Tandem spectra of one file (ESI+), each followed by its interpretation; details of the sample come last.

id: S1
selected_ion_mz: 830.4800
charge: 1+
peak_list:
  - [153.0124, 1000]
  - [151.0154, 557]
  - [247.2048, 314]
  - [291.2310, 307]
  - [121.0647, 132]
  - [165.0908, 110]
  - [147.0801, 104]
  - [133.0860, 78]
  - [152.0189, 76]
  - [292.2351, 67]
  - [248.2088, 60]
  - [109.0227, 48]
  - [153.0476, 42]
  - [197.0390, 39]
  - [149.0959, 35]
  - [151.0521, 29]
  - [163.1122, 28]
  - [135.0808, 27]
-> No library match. Formula: undetermined. Low-mass fragments fit 133.0860 C6H13O3+, 121.0647 C8H9O+. Retention 961 s.

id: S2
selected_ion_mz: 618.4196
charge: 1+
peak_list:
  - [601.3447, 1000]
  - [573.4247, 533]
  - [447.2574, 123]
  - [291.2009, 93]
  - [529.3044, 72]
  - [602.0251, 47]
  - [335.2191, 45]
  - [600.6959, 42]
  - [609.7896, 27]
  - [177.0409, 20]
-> Ion formula probably C32H60NO10+. A better scan would help confirm this. Much of the strong signal is not assigned to this ion. Retention 951 s.

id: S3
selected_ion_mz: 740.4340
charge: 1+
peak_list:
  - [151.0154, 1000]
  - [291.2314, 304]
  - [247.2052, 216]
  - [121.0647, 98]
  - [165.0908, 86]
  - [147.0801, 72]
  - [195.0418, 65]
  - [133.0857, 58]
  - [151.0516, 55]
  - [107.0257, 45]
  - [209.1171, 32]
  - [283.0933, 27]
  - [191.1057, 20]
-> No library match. Ranked ion formulas (unconfirmed): C35H67NO13P+ (100% of fragment height). Low-mass fragments fit 133.0857 C6H13O3+, 121.0647 C8H9O+. Retention 991 s.

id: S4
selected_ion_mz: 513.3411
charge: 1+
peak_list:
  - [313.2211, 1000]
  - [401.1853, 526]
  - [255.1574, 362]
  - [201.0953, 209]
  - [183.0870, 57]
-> Ion formula probably C28H49O8+. A better scan would help confirm this. Retention 918 s.

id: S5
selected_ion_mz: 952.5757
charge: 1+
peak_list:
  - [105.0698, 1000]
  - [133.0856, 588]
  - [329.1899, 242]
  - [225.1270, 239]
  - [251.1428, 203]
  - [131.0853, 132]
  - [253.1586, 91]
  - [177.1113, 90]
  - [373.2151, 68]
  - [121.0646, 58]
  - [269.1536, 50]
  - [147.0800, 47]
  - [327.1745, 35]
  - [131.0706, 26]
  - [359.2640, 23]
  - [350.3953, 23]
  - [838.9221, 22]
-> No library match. Formula: undetermined. Low-mass fragments fit 133.0856 C6H13O3+, 131.0853 C10H11+, 121.0646 C8H9O+, 105.0698 C8H9+. Retention 902 s.

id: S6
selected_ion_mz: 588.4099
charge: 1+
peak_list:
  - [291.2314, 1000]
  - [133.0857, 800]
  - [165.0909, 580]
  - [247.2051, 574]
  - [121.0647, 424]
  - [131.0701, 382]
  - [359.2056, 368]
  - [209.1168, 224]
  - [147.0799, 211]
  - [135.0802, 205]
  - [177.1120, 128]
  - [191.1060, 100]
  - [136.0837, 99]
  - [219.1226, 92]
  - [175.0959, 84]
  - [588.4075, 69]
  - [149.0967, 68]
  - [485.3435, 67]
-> Ion C31H58NO9+, likely [M+NH4]+ of C31H54O9; structure open. Retention 990 s.
Peak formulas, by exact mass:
- 588.4075 C31H58NO9+ (precursor)
- 359.2056 C18H31O7+
- 291.2314 C19H31O2+
- 247.2051 C17H27O+
- 219.1226 C10H19O5+
- 209.1168 C12H17O3+
- 191.1060 C12H15O2+
- 175.0959 C8H15O4+
- 165.0909 C10H13O2+
- 149.0967 C10H13O+
- 147.0799 C10H11O+
- 135.0802 C9H11O+
- 131.0701 C6H11O3+
- 121.0647 C8H9O+
Chance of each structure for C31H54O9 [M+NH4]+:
- CCCCCCCCCc1ccc(OCCOCCOCCOCCOCCOCCOCCC(=O)OC)cc1, p=0.48
- CCCCCCCCCc1ccc(OCCOCCOCCOCCOCCOCCOCCCC(=O)O)cc1, p=0.15
- not listed, p=0.37

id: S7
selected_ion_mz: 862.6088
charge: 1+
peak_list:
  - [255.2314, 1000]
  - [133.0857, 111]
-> [M+NH4]+ of C42H84O16; probably CCCCCCCCCCCCCC(=O)OCCOCCOCCOCCOCCOCCOCCOCCOCCOCCOCCOCCOCCOCCO or a near isomer. Likely class: Fatty Acyls. Retention 986 s.
Peak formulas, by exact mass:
- 255.2314 C16H31O2+
- 133.0857 C6H13O3+
Chance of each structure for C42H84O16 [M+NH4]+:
- CCCCCCCCCCCCCC(=O)OCCOCCOCCOCCOCCOCCOCCOCCOCCOCCOCCOCCOCCOCCO, p=0.76
- not listed, p=0.24

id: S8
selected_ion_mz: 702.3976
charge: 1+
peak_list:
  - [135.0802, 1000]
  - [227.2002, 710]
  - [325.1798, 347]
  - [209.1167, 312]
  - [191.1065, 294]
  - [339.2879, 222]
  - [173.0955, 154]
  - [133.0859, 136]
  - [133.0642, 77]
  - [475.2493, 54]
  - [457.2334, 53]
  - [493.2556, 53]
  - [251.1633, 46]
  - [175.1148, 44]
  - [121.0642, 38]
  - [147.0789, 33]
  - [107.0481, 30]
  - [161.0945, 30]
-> Ion formula probably C42H56NO8+. Retention 914 s.
Peak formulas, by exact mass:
- 493.2556 C30H37O6+
- 475.2493 C30H35O5+
- 339.2879 C21H39O3+
- 325.1798 C21H25O3+
- 251.1633 C15H23O3+
- 227.2002 C14H27O2+
- 209.1167 C12H17O3+
- 191.1065 C12H15O2+
- 173.0955 C12H13O+
- 135.0802 C9H11O+
- 133.0642 C9H9O+

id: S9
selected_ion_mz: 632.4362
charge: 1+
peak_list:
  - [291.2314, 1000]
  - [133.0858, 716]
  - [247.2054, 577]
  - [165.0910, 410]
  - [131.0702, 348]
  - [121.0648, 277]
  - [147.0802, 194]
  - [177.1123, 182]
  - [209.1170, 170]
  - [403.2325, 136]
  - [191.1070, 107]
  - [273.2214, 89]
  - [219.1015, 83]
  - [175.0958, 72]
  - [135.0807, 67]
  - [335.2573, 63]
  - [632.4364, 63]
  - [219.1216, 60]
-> Ion C33H62NO10+, likely [M+NH4]+ of C33H58O10; structure open. Retention 966 s.
Peak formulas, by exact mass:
- 632.4364 C33H62NO10+ (precursor)
- 403.2325 C20H35O8+
- 335.2573 C21H35O3+
- 291.2314 C19H31O2+
- 273.2214 C19H29O+
- 247.2054 C17H27O+
- 219.1216 C10H19O5+
- 219.1015 C13H15O3+
- 209.1170 C12H17O3+
- 191.1070 C12H15O2+
- 177.1123 C8H17O4+
- 175.0958 C8H15O4+
- 165.0910 C10H13O2+
- 147.0802 C10H11O+
- 135.0807 C9H11O+
- 133.0858 C6H13O3+
- 131.0702 C6H11O3+
- 121.0648 C8H9O+
Chance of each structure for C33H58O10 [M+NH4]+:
- CCCCCCCCCc1ccc(OCCOCCOCCOCCOCCOCCOCCOCCC(=O)OC)cc1, p=0.48
- CCCCCCCCCc1ccc(OCCOCCOCCOCCOCCOCCOCCOCCOCC=O)cc1, p=0.07
- CCCCCCCCCc1ccc(OCCOCCOCCOCCOCCOCCOCCOCCOC(C)=O)cc1, p=0.04
- not listed, p=0.41

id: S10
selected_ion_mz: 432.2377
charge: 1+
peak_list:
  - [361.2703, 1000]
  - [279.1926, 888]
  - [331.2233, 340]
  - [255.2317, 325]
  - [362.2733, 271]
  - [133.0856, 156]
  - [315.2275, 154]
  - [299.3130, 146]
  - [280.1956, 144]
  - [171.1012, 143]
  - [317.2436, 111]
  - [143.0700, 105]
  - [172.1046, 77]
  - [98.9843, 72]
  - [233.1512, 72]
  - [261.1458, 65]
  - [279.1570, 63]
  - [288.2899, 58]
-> Ion formula probably C24H34NO6+. A better scan would help confirm this. Retention 994 s.

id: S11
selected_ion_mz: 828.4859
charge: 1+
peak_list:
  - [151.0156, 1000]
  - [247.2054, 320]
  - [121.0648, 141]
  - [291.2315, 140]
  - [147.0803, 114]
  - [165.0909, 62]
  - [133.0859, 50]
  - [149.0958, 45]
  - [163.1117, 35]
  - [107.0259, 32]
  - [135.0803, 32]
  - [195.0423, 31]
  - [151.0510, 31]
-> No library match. Formula: undetermined. Low-mass fragments fit 133.0859 C6H13O3+, 121.0648 C8H9O+. Retention 954 s.

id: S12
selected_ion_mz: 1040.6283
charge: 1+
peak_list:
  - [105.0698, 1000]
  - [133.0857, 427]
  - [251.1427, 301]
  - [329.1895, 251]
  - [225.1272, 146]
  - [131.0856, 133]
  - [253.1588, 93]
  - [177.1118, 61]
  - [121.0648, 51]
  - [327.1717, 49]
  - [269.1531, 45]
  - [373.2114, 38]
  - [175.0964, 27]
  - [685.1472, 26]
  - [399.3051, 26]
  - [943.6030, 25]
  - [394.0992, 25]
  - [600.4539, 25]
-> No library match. Formula: undetermined. Low-mass fragments fit 133.0857 C6H13O3+, 131.0856 C10H11+, 121.0648 C8H9O+, 105.0698 C8H9+. Retention 879 s.

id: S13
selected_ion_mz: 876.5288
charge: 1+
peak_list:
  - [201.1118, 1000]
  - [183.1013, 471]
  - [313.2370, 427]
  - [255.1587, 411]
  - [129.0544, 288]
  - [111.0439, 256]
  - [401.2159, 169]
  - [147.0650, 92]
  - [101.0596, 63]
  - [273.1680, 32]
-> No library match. Formula: undetermined. Low-mass fragments fit 129.0544 C6H9O3+, 111.0439 C6H7O2+, 101.0596 C5H9O2+. Retention 919 s.

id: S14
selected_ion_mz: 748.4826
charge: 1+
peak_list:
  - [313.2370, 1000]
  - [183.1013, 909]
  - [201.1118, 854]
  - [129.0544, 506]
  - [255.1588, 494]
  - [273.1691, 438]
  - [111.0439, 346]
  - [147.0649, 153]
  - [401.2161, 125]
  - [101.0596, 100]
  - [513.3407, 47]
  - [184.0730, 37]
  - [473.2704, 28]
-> Ion C38H70NO13+, likely [M+NH4]+ of C38H66O13; structure open. Retention 973 s.
Peak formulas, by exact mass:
- 513.3407 C28H49O8+
- 401.2161 C20H33O8+
- 313.2370 C18H33O4+
- 273.1691 C14H25O5+
- 255.1588 C14H23O4+
- 201.1118 C10H17O4+
- 183.1013 C10H15O3+
- 147.0649 C6H11O4+
- 129.0544 C6H9O3+
- 111.0439 C6H7O2+
- 101.0596 C5H9O2+

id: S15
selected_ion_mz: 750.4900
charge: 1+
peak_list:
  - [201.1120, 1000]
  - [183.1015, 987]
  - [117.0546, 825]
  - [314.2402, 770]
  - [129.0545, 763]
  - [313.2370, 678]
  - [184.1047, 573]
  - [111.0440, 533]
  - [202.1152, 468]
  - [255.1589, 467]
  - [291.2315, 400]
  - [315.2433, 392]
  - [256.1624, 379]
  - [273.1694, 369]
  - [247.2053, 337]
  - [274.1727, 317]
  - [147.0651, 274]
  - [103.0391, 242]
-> Ion formula probably C38H70NO13+. What was isolated is the M+2 isotope of that ion. Retention 975 s.

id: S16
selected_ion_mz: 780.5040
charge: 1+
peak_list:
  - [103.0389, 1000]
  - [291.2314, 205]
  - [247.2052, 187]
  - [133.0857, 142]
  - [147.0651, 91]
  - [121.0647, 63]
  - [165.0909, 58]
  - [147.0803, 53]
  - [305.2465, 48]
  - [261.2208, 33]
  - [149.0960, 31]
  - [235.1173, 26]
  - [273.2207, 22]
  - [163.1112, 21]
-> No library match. Formula: undetermined. Low-mass fragments fit 147.0651 C6H11O4+, 133.0857 C6H13O3+, 121.0647 C8H9O+, 103.0389 C4H7O3+. Retention 921 s.

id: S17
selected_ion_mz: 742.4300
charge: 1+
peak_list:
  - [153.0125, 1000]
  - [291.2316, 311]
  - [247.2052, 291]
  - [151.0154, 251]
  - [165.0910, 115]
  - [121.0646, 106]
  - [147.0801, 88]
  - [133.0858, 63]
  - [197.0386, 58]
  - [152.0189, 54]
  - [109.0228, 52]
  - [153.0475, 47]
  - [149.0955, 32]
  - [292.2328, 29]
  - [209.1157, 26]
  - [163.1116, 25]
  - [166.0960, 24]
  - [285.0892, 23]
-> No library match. Formula: undetermined. Low-mass fragments fit 133.0858 C6H13O3+, 121.0646 C8H9O+. Retention 992 s.

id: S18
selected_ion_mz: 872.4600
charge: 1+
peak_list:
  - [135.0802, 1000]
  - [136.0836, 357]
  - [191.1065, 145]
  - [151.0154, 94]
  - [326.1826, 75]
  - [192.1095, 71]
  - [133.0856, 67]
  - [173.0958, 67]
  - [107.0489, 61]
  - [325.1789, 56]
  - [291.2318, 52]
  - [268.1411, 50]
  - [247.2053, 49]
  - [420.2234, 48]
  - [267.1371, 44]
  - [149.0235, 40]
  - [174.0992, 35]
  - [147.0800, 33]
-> Ion formula probably C54H64NO9+. What was isolated is the M+2 isotope of that ion. Retention 978 s.

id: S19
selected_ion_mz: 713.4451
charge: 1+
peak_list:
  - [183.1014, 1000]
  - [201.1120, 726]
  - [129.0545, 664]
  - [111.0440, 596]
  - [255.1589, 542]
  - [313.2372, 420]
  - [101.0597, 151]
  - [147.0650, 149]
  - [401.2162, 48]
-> Ion formula probably C38H65O12+. Retention 981 s.
Peak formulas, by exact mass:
- 401.2162 C20H33O8+
- 313.2372 C18H33O4+
- 255.1589 C14H23O4+
- 201.1120 C10H17O4+
- 183.1014 C10H15O3+
- 147.0650 C6H11O4+
- 129.0545 C6H9O3+
- 111.0440 C6H7O2+
- 101.0597 C5H9O2+
Chance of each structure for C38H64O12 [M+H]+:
- O=C1CCCCCCCCCCCCC(=O)OCCCCOC(=O)CCCCC(=O)OCCCCOC(=O)CCCCC(=O)OCCCCO1 (in silico), p=0.12
- not listed, p=0.88

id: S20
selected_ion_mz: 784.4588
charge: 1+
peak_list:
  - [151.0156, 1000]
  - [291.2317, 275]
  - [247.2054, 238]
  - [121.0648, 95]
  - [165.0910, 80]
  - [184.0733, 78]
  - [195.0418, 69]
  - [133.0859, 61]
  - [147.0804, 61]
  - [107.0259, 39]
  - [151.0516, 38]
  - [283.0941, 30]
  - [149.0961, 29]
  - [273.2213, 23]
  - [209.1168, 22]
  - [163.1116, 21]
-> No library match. Formula: undetermined. Low-mass fragments fit 133.0859 C6H13O3+, 121.0648 C8H9O+. Retention 970 s.

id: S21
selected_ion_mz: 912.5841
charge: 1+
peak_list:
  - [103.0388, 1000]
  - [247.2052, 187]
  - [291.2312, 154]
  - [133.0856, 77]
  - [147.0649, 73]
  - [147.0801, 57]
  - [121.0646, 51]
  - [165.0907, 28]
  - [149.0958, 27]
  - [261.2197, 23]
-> Ion C45H86NO17+, likely [M+NH4]+ of C45H82O17; structure open. Retention 883 s.
Peak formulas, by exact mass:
- 291.2312 C19H31O2+
- 247.2052 C17H27O+
- 147.0801 C10H11O+
- 147.0649 C6H11O4+
- 133.0856 C6H13O3+
- 121.0646 C8H9O+
- 103.0388 C4H7O3+
Chance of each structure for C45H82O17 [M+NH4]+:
- CCCCCCCCCc1ccc(OCCOCCOCCOCCOCCOCCOCCOCCOCCOCCOCCOCCOCCOCCOCC(=O)O)cc1 (in silico), p=0.19
- CCC(C)CCC(CC)c1ccc(OCCOCCOCCOCCOCCOCCOCCOCCOCCOCCOCCOCCOCCOCCOCC(=O)O)cc1, p=0.05
- not listed, p=0.76

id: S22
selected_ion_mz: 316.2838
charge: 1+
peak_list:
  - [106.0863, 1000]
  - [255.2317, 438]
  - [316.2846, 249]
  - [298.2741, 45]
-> [M+H]+ of C18H37NO3; probably N,N-bis(2-hydroxyethyl)tetradecanamide, CCCCCCCCCCCCCC(=O)N(CCO)CCO or a near isomer. Likely class: Fatty Acyls. Retention 983 s.
Peak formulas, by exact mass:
- 316.2846 C18H38NO3+ (precursor)
- 298.2741 C18H36NO2+
- 255.2317 C16H31O2+
- 106.0863 C4H12NO2+
Chance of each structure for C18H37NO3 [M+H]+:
- N,N-bis(2-hydroxyethyl)tetradecanamide, CCCCCCCCCCCCCC(=O)N(CCO)CCO, p=0.73
- not listed, p=0.27

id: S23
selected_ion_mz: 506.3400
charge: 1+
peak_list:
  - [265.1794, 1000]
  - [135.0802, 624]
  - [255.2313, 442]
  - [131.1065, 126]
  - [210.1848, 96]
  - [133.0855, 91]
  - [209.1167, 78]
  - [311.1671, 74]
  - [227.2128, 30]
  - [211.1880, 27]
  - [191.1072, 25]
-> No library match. Ranked ion formulas (unconfirmed): C28H48N3O3S+ (86% of fragment height). Low-mass fragments fit 135.0802 C9H11O+, 131.1065 C7H15O2+. Retention 960 s.

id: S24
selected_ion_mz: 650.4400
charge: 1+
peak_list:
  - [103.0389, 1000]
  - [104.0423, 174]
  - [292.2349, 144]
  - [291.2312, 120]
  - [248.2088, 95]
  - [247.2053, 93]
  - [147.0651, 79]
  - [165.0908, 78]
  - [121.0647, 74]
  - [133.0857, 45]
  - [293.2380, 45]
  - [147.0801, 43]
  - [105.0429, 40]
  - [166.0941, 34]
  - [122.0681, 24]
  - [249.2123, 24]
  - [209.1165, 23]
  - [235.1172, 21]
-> Ion formula probably C40H60NO6+. A better scan would help confirm this. Retention 972 s.
Peak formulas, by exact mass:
- 291.2312 C19H31O2+
- 247.2053 C17H27O+
- 165.0908 C10H13O2+
- 147.0801 C10H11O+
- 147.0651 C6H11O4+
- 121.0647 C8H9O+
- 103.0389 C4H7O3+

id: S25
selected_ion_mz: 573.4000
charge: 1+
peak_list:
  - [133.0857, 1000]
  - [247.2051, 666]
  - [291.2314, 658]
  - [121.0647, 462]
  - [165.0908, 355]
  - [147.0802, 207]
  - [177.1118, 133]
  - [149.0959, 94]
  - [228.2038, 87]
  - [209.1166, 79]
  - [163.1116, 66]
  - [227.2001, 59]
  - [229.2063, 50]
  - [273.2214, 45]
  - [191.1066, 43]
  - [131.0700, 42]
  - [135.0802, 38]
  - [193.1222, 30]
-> [M+H]+ of C31H56O9; best candidate, uncertain: CCCCCCCCCc1ccc(OCCOCCOCCOCCOCCOCCOCCOCCO)cc1. Likely class: Phenol ethers. Retention 888 s.
Peak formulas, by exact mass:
- 291.2314 C19H31O2+
- 273.2214 C19H29O+
- 247.2051 C17H27O+
- 227.2001 C14H27O2+
- 209.1166 C12H17O3+
- 191.1066 C12H15O2+
- 165.0908 C10H13O2+
- 163.1116 C11H15O+
- 149.0959 C10H13O+
- 147.0802 C10H11O+
- 131.0700 C6H11O3+
- 121.0647 C8H9O+
Chance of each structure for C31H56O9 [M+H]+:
- CCCCCCCCCc1ccc(OCCOCCOCCOCCOCCOCCOCCOCCO)cc1, p=0.54
- CCCCCCC(C)(C)c1ccc(OCCOCCOCCOCCOCCOCCOCCOCCO)cc1, p=0.03
- CCC(C)CCC(CC)c1ccc(OCCOCCOCCOCCOCCOCCOCCOCCO)cc1, p=0.03
- not listed, p=0.40

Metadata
Organism: Homo sapiens
Acquired on: LTQ Orbitrap Velos
Preparation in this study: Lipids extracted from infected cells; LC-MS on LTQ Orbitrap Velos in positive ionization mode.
Material: cells
Dose: MOI 5
Strain: 2B4
Method: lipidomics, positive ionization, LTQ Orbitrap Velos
Time: 48 h post-infection
Treatment: icSARS-CoV infection
Study: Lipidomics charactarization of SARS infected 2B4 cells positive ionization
Keywords: proteomics
